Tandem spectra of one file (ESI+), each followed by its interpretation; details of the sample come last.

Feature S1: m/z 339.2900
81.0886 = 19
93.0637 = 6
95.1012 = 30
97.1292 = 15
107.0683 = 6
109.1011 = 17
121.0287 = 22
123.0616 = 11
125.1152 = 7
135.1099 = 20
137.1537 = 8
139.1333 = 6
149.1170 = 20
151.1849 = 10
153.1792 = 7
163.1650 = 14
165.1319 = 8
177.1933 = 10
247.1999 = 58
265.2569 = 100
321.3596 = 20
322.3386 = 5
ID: Best ion formula, uncertain: C21H39O3+. This scan alone may not settle the call. Some main peaks are unassigned, so the spectrum may be mixed. tR 22.5 min.

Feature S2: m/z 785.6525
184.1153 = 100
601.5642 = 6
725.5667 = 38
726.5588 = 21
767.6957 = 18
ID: Best ion formula, uncertain: C45H90N2O6P+. Some main peaks are unassigned, so the spectrum may be mixed. tR 21.9 min.

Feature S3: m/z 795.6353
146.9823 = 18 "C2H5NaO4P+"
612.5704 = 100
613.5745 = 35
736.5638 = 44 "C41H80NNaO6P+"
737.5673 = 17
ID: Likely formula C44H89N2O6P ([M+Na]+, ion C44H89N2NaO6P+). Class: Sphingolipids. Estimated probability 0.78. tR 22.7 min.

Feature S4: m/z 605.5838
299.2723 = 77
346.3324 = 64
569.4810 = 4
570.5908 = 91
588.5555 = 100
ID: Likely inorganic or metal-containing ion. This scan alone may not settle the call. Estimated probability 0.78. tR 22.7 min.

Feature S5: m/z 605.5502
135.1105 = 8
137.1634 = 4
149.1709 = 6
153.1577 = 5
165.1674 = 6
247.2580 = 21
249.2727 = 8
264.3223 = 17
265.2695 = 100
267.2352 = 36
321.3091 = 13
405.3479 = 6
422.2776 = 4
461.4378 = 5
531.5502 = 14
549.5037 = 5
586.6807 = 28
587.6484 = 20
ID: Best ion formula, uncertain: C39H73O4+. This scan alone may not settle the call. Some main peaks are unassigned, so the spectrum may be mixed. tR 22.4 min.

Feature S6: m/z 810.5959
146.9820 = 100 "C2H5NaO4P+"
184.0736 = 45
467.2540 = 5 "C23H41NaO6P+"
605.5514 = 46 "C39H73O4+"
606.5552 = 11
627.5325 = 73
628.5368 = 19
751.5250 = 24 "C41H77NaO8P+"
752.5303 = 6
810.5998 = 10 "precursor"
ID: Best ion formula, uncertain: C44H86NNaO8P+. This scan alone may not settle the call. Estimated probability 0.89. tR 22.0 min.

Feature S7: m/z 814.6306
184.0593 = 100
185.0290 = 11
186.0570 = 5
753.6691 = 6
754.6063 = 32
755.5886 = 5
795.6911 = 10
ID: Composition C46H89NO8P+; not identified further. This scan alone may not settle the call. tR 22.1 min.

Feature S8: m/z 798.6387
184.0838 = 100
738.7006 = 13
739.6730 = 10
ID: Best ion formula, uncertain: C46H89NO7P+. This scan alone may not settle the call. Some main peaks are unassigned, so the spectrum may be mixed. tR 22.4 min.

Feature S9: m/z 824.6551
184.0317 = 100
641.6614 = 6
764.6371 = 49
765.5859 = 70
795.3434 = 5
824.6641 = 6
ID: Best ion formula, uncertain: C48H91NO7P+. This scan alone may not settle the call. tR 22.3 min.

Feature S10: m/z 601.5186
93.0699 = 6 "C7H9+"
95.0855 = 27 "C7H11+"
97.1012 = 9 "C7H13+"
107.0857 = 6 "C8H11+"
109.1014 = 20 "C8H13+"
111.1170 = 4 "C8H15+"
121.1015 = 15 "C9H13+"
123.1171 = 12 "C9H15+"
135.1172 = 14 "C10H15+"
137.1329 = 7 "C10H17+"
149.1329 = 9 "C11H17+"
151.1486 = 4 "C11H19+"
161.1330 = 4 "C12H17+"
163.1486 = 6 "C12H19+"
175.1487 = 4 "C13H19+"
245.2272 = 6 "C18H29+"
247.2427 = 5 "C18H31+"
263.2377 = 16 "C18H31O+"
265.2533 = 9 "C18H33O+"
527.4840 = 9 "C36H63O2+"
545.4947 = 14 "C36H65O3+"
601.5207 = 100 "precursor"
ID: Best ion formula, uncertain: C39H69O4+. Estimated probability 0.85. tR 22.5 min.

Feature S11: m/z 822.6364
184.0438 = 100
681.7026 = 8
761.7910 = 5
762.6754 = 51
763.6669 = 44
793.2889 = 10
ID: Best ion formula, uncertain: C48H89NO7P+. Class: Glycerophospholipids. This scan alone may not settle the call. Estimated probability 0.79. tR 22.3 min.

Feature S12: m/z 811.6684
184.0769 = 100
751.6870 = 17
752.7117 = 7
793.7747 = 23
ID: Likely formula C47H91N2O6P ([M+H]+, ion C47H92N2O6P+). Class: Sphingolipids. This scan alone may not settle the call. Estimated probability 0.78. tR 22.4 min.

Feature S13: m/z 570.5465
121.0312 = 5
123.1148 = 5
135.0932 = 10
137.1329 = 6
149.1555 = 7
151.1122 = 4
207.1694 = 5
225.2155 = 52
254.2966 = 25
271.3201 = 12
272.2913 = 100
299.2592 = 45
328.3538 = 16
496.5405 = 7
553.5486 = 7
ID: Best ion formula, uncertain: C35H72NO4+. tR 22.7 min.

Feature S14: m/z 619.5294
95.0854 = 36 "C7H11+"
97.1010 = 23 "C7H13+"
107.0855 = 10 "C8H11+"
109.1012 = 32 "C8H13+"
111.1168 = 13 "C8H15+"
121.1012 = 22 "C9H13+"
123.1170 = 20 "C9H15+"
133.1014 = 11 "C10H13+"
135.1171 = 21 "C10H15+"
137.1326 = 13 "C10H17+"
147.1171 = 13 "C11H15+"
149.1327 = 13 "C11H17+"
161.1328 = 11 "C12H17+"
163.1484 = 10 "C12H19+"
175.1483 = 10 "C13H19+"
263.2375 = 13 "C18H31O+"
337.2744 = 10 "C21H37O3+"
509.4722 = 14 "C36H61O+"
527.4833 = 85 "C36H63O2+"
545.4939 = 77 "C36H65O3+"
601.5198 = 55 "C39H69O4+"
619.5303 = 100 "precursor"
ID: Likely formula C39H70O5 ([M+H]+, ion C39H71O5+). Estimated probability 0.85. tR 22.5 min.

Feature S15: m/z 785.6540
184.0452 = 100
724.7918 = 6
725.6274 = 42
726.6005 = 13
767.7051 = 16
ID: Composition C45H90N2O6P+; not identified further. This scan alone may not settle the call. tR 22.6 min.

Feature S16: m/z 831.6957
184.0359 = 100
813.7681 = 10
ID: Best ion formula, uncertain: C47H96N2O7P+. This scan alone may not settle the call. tR 22.5 min.

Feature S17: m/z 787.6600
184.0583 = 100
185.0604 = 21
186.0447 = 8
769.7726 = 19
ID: Best ion formula, uncertain: C45H90N2O6P+. What was isolated is the M+2 isotope of that ion. tR 22.0 min.

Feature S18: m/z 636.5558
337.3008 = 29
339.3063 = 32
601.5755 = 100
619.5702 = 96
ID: Best ion formula, uncertain: C39H74NO5+. This scan alone may not settle the call. Some main peaks are unassigned, so the spectrum may be mixed. tR 22.5 min.

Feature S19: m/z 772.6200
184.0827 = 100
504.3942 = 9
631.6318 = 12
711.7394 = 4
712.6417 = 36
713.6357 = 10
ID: Best ion formula, uncertain: C44H87NO7P+. tR 22.7 min.

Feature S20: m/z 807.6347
146.9820 = 12 "C2H5NaO4P+"
624.5696 = 100
625.5735 = 12
748.5629 = 38 "C42H80NNaO6P+"
749.5673 = 5
ID: Tentatively the lipid SM 40:2;O2 (C45H89N2O6P, [M+Na]+). Estimated probability 0.51. tR 22.2 min.

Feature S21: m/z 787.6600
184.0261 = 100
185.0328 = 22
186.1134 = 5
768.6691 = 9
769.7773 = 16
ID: Best ion formula, uncertain: C45H90N2O6P+. What was isolated is the M+2 isotope of that ion. tR 22.3 min.

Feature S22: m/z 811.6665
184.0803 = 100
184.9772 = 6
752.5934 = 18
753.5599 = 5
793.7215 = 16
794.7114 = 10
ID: Best ion formula, uncertain: C47H92N2O6P+. This scan alone may not settle the call. tR 22.1 min.

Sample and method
Species: Homo sapiens
Mass spectrometer: LTQ Velos ETD
Method: LC-MS/MS lipidomics, positive mode
Material: blood plasma
Study: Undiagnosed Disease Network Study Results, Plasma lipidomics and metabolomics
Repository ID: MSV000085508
